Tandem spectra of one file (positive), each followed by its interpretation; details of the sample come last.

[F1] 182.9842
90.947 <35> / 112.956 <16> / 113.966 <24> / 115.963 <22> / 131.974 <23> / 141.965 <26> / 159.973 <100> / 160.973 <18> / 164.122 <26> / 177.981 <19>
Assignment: Reads as inorganic or metal-containing ion. This scan alone may not settle the call. It comes off at 3.2 min.

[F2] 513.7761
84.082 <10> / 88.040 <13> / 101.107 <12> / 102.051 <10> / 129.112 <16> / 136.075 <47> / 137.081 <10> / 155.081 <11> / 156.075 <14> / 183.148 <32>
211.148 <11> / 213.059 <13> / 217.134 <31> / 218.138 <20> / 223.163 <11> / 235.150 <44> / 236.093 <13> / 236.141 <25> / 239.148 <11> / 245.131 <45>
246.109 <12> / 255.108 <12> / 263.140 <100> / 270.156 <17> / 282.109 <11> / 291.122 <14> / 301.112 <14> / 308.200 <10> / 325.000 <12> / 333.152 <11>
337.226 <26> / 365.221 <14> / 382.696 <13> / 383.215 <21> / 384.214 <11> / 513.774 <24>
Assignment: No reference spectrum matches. Formula: undetermined. Small ions: 129.112 C5H13N4+, 101.107 C5H13N2+, 88.040 C3H6NO2+, 84.082 C5H10N+. It comes off at 3.2 min.

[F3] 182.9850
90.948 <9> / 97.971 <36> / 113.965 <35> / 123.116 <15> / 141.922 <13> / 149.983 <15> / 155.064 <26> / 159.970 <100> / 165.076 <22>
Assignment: Reads as inorganic or metal-containing ion. It comes off at 3.2 min.

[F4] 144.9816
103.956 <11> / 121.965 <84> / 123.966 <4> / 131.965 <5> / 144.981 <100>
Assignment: Reads as inorganic or metal-containing ion. It comes off at 3.1 min.

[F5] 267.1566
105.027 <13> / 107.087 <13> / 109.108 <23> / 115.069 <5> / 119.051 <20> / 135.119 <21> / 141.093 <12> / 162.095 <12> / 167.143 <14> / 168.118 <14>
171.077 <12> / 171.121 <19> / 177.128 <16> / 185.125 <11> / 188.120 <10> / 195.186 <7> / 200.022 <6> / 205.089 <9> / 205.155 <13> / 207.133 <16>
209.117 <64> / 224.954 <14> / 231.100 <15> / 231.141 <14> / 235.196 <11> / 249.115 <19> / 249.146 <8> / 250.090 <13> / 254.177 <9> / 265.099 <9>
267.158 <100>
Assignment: Composition C15H23O4+; not identified further. This scan alone may not settle the call. Much of the strong signal is not assigned to this ion. It comes off at 3.1 min.

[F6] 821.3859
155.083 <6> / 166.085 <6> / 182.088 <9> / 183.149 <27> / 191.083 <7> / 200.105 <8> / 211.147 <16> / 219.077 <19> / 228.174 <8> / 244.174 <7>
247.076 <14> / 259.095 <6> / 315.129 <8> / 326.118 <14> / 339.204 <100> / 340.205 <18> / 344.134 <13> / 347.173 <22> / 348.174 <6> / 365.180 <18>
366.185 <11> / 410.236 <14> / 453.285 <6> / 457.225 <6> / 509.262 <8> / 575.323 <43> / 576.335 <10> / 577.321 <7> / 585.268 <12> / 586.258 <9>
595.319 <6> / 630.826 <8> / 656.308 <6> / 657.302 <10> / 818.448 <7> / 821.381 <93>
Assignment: Best ion formula, uncertain: C37H57N8O11S+. It comes off at 3.2 min.
Annotated peaks: 166.085 C9H12NO2+ | 183.149 C10H19N2O+ | 211.147 C16H19+ | 228.174 C16H22N+ | 244.174 C13H26NOS+ | 821.381 C37H57N8O11S+ precursor
Candidates for C37H56N8O11S [M+H]+, with the chance of each: CCC(C)C(NC(=O)C1CCCN1C(=O)C(CCSC)NC(=O)C(N)CC(=O)O)C(=O)NC(CCC(N)=O)C(=O)NC(C)C(=O)NC(Cc1ccccc1)C(=O)O 0.38 | other 0.62

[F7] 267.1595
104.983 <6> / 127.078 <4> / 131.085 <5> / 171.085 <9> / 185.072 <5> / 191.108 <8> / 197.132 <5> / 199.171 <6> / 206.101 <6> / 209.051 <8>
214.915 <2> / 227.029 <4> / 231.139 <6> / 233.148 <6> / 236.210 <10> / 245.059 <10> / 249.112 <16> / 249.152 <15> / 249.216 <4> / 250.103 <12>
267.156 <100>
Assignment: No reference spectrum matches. Formula: undetermined. Precursor loses 2 H2O to 231.139. Small ions: 131.085 C10H11+. It comes off at 3.2 min.

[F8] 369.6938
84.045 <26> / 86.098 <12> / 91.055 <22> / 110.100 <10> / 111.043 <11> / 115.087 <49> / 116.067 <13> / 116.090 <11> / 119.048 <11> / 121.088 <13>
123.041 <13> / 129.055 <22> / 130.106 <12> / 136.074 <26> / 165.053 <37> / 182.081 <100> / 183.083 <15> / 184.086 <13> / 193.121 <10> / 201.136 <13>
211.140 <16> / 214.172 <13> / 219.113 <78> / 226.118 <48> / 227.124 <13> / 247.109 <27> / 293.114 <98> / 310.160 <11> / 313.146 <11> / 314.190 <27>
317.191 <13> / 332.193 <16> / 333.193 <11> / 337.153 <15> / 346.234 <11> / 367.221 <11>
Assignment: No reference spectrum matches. Formula: undetermined. Small ions: 115.087 C5H11N2O+, 91.055 C7H7+, 84.045 C4H6NO+. Commonly read as 91.055 (benzyl or tropylium), 84.045 (glutamate or glutamine fragment), though other structures fit. It comes off at 3.2 min.

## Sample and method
Organism: Homo sapiens
Acquired on: maXis
Preparation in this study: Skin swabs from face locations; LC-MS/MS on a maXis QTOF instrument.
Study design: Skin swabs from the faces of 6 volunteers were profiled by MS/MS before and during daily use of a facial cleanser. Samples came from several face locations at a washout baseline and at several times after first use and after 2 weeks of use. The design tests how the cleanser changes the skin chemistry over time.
Time: day 14, 88 hours after use
Material: facial skin swab
Treatment: Colgate facial cleanser
Study: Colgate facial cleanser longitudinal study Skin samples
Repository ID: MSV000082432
